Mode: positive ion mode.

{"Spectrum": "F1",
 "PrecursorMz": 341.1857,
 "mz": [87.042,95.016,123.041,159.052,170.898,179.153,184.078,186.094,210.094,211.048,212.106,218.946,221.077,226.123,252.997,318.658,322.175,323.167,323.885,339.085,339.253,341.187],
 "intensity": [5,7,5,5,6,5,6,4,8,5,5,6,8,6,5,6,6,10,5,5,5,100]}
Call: Ion formula probably C20H25N2O3+. A better scan would help confirm this. tR 2.2 min.

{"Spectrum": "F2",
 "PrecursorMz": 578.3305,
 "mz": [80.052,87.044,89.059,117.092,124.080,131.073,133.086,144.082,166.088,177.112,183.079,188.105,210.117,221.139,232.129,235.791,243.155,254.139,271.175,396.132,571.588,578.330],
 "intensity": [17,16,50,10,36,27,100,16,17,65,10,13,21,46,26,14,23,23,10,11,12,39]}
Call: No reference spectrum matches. No formula scored well. By mass alone: 87.044 C4H7O2+. tR 4.1 min.

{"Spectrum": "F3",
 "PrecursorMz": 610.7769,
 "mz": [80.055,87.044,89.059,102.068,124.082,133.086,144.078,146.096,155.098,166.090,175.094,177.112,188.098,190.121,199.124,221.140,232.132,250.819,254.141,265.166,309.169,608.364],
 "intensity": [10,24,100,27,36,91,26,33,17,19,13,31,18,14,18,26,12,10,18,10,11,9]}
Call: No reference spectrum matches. No formula scored well. By mass alone: 87.044 C4H7O2+. tR 4.3 min.

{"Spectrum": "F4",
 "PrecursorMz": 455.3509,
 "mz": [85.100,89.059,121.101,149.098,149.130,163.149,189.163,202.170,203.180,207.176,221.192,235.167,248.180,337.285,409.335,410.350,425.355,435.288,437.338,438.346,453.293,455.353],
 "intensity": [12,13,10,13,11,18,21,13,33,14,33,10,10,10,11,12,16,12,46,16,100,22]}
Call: Ion formula C30H47O3+; adduct and structure open. A better scan would help confirm this. tR 5.9 min.

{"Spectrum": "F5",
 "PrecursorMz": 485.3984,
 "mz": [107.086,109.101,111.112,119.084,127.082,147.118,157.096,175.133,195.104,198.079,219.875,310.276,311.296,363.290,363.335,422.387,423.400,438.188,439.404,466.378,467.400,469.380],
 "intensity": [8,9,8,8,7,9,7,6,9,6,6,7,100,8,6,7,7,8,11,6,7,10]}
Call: Ion formula probably C30H54NaO3+. Another ion of the same compound would help confirm this. tR 8.5 min.

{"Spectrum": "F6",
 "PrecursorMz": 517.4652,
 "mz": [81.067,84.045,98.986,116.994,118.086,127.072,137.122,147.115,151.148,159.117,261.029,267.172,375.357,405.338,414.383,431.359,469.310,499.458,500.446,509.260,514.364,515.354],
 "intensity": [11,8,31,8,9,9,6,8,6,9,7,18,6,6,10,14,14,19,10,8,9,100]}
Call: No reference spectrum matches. No formula scored well. By mass alone: 159.117 C12H15+, 151.148 C11H19+, 118.086 C5H12NO2+, 84.045 C4H6NO+. tR 9.4 min.

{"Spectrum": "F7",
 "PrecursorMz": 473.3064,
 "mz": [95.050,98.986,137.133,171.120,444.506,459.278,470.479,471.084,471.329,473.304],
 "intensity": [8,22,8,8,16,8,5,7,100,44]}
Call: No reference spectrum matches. No formula scored well. By mass alone: 137.133 C10H17+, 95.050 C6H7O+. tR 9.9 min.

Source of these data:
Source: Homo sapiens
Instrument: maXis impact HD
Sample: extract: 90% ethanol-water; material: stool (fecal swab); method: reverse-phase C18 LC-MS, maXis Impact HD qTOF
Project: American Gut Phase 1 - Metabolomics
Keywords: human, stool, fecal, metabolome
Accession: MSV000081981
